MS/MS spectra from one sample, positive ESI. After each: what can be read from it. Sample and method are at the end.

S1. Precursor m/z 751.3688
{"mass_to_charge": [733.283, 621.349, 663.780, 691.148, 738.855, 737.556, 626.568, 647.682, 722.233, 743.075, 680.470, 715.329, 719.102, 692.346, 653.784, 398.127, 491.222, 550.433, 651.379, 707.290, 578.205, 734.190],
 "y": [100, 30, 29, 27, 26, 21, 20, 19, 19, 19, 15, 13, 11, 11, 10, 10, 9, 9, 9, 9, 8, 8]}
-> Best ion formula, uncertain: C40H56NaO12+. Much of the strong signal is not assigned to this ion. Elutes at 2.1 min.

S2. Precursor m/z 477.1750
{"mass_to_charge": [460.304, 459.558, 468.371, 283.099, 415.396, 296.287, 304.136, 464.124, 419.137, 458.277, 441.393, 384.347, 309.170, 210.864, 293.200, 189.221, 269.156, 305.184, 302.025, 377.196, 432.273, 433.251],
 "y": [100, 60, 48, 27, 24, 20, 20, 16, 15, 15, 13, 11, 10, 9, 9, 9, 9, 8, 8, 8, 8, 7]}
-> Best ion formula, uncertain: C22H30NaO10+. Much of the strong signal is not assigned to this ion. Elutes at 2.2 min.

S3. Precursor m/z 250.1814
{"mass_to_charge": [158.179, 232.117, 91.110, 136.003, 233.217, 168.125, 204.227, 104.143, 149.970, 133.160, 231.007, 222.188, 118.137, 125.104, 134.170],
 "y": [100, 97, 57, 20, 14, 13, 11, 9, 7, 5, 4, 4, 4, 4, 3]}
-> Best ion formula, uncertain: C15H24NO2+. A better scan would help confirm this. Much of the strong signal is not assigned to this ion. Elutes at 2.3 min.

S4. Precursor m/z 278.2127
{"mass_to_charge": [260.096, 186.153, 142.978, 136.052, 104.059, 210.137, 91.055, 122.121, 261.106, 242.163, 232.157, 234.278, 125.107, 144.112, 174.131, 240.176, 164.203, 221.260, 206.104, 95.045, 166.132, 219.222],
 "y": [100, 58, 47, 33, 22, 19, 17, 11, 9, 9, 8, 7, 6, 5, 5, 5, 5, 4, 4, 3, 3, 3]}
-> Best ion formula, uncertain: C17H28NO2+. Much of the strong signal is not assigned to this ion. Elutes at 2.3 min.

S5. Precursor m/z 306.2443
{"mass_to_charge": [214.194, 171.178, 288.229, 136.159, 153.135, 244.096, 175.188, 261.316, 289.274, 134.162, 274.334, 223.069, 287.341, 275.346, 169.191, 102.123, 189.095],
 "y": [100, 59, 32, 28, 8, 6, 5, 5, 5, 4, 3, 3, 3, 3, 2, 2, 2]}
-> Best ion formula, uncertain: C19H32NO2+. Much of the strong signal is not assigned to this ion. Elutes at 2.4 min.

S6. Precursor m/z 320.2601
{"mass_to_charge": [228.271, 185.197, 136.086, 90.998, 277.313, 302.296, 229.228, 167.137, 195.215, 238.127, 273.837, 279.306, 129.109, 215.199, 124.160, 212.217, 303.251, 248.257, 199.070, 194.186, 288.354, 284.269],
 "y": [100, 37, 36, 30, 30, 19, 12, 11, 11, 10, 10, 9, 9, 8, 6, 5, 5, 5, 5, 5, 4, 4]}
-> Best ion formula, uncertain: C20H34NO2+. A better scan would help confirm this. Much of the strong signal is not assigned to this ion. Elutes at 2.7 min.

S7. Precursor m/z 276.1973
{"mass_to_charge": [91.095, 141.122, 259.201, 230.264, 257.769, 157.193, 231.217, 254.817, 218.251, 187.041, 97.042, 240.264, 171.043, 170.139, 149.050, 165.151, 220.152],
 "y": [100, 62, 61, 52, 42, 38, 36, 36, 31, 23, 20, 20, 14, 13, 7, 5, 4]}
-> Best ion formula, uncertain: C17H26NO2+. A better scan would help confirm this. Much of the strong signal is not assigned to this ion. Elutes at 2.8 min.

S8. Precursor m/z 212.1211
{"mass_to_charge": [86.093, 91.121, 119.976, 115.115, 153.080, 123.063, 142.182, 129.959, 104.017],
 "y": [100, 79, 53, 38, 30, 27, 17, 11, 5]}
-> Composition C12H19ClN+; not identified further. A better scan would help confirm this. Much of the strong signal is not assigned to this ion. Elutes at 2.9 min.

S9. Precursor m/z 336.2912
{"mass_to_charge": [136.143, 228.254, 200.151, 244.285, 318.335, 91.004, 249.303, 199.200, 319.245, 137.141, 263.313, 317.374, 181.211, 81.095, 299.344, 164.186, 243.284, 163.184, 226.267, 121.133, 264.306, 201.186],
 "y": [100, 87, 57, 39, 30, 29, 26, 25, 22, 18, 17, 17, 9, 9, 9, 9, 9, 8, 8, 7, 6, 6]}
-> Best ion formula, uncertain: C21H38NO2+. Much of the strong signal is not assigned to this ion. Elutes at 3.0 min.

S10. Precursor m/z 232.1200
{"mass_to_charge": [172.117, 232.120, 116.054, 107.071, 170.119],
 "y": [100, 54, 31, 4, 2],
 "label": ["C9H18NS+ (C2H4S lost)", "C11H22NS2+ (precursor)", "C5H10NS+", "", ""]}
-> Best ion formula, uncertain: C11H22NS2+. A better scan would help confirm this. Estimated probability 0.76. Elutes at 3.0 min.

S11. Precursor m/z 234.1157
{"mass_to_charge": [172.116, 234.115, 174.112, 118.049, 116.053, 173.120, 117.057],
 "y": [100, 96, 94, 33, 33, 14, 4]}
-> Best ion formula, uncertain: C11H22NS2+. What was isolated is the M+2 isotope of that ion. Elutes at 3.1 min.

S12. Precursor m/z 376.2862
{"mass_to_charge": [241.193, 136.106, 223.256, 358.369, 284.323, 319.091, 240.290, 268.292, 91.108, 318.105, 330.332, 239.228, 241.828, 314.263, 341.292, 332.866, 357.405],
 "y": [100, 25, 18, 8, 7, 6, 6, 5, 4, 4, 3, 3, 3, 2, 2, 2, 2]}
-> Best ion formula, uncertain: C23H38NO3+. Elutes at 3.1 min.

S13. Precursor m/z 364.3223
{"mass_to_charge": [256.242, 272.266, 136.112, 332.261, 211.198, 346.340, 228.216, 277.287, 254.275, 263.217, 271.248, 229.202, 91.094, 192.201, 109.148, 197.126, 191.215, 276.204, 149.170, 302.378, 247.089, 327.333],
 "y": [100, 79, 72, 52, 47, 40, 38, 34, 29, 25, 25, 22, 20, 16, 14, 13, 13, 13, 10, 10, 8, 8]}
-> Composition C23H42NO2+; not identified further. Much of the strong signal is not assigned to this ion. Elutes at 3.3 min.

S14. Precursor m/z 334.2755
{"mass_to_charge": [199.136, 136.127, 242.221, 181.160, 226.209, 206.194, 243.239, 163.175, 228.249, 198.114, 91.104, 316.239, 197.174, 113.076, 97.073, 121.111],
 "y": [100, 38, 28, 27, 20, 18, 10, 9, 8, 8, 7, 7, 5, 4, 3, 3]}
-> Best ion formula, uncertain: C21H36NO2+. Much of the strong signal is not assigned to this ion. Elutes at 3.5 min.

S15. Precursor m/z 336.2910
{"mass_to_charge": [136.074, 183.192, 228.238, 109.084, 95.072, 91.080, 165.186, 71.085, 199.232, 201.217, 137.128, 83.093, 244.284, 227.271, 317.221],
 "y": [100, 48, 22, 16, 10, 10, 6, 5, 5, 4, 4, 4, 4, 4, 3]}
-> Best ion formula, uncertain: C21H38NO2+. Elutes at 3.6 min.

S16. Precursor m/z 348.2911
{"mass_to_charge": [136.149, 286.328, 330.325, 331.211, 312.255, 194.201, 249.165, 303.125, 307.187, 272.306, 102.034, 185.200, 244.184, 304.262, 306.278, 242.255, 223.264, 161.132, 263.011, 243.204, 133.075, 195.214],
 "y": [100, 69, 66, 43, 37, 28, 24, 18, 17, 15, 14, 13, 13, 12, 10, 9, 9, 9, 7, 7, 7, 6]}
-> Best ion formula, uncertain: C22H38NO2+. Much of the strong signal is not assigned to this ion. Elutes at 3.6 min.

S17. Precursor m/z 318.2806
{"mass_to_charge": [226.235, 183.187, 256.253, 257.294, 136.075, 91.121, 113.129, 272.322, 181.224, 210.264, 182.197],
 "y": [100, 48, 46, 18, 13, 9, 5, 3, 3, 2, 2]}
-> Best ion formula, uncertain: C21H36NO+. A better scan would help confirm this. Much of the strong signal is not assigned to this ion. Elutes at 3.8 min.

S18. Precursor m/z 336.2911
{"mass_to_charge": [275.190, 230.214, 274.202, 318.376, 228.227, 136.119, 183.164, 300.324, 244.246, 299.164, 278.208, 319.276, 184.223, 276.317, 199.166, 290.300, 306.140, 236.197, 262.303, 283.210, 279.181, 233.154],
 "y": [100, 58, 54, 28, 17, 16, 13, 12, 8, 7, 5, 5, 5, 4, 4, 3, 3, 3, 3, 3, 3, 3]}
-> Best ion formula, uncertain: C21H38NO2+. Much of the strong signal is not assigned to this ion. Elutes at 3.9 min.

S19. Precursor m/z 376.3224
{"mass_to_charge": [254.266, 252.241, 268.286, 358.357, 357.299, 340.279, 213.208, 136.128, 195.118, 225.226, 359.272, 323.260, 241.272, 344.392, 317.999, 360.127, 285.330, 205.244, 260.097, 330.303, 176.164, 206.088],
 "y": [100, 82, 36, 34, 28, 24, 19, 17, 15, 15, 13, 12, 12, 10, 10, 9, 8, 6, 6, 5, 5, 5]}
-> Best ion formula, uncertain: C24H42NO2+. Much of the strong signal is not assigned to this ion. Elutes at 4.0 min.

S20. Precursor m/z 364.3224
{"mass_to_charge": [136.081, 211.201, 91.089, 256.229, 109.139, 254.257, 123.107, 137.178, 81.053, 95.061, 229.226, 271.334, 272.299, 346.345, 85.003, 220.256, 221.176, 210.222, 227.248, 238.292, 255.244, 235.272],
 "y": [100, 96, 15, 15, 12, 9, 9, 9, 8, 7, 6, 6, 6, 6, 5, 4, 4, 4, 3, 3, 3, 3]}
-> C23H42NO2+; most likely C23H41NO2 as [M+H]+. No structure assigned. Much of the strong signal is not assigned to this ion. Elutes at 4.0 min.

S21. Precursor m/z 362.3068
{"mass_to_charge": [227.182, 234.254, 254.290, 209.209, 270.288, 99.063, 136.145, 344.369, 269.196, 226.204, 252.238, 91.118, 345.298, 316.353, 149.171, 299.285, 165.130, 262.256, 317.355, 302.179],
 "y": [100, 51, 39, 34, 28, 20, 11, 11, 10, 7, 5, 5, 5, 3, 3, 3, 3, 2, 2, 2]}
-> Best ion formula, uncertain: C23H40NO2+. Much of the strong signal is not assigned to this ion. Elutes at 4.1 min.

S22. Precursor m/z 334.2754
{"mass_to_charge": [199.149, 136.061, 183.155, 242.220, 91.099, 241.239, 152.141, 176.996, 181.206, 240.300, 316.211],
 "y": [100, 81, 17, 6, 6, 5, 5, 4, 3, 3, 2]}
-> Composition C21H36NO2+; not identified further. A better scan would help confirm this. Much of the strong signal is not assigned to this ion. Elutes at 4.3 min.

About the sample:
Source: Homo sapiens
Acquired on: LTQ Orbitrap Velos
Treatment: GFP plasmid
Time: 48 h
Material: cells
Strain: HEK293T
Data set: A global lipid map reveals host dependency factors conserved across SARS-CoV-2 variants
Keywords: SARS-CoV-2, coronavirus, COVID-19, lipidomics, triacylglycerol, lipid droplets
